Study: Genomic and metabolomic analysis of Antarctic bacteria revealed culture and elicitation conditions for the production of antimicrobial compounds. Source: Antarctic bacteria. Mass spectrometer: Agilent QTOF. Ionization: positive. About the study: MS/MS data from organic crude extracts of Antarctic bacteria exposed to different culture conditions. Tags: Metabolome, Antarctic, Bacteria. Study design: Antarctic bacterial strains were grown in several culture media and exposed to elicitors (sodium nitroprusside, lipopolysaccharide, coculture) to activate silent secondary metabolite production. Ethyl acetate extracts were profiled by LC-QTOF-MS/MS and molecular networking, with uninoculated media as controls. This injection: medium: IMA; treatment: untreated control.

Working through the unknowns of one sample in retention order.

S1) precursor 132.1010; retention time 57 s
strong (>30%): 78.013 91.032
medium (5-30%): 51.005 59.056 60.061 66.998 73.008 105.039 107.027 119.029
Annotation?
Tentative composition C6H14NO2+.

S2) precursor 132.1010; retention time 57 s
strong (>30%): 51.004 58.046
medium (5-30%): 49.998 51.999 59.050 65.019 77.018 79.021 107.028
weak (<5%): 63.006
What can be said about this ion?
Tentative composition C6H14NO2+. A better scan would help confirm this. Much of the strong signal is not assigned to this ion.

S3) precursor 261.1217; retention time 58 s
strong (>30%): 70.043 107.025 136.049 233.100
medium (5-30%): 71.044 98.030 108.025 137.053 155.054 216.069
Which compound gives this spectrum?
The ion is C14H17N2O3+. A better scan would help confirm this.
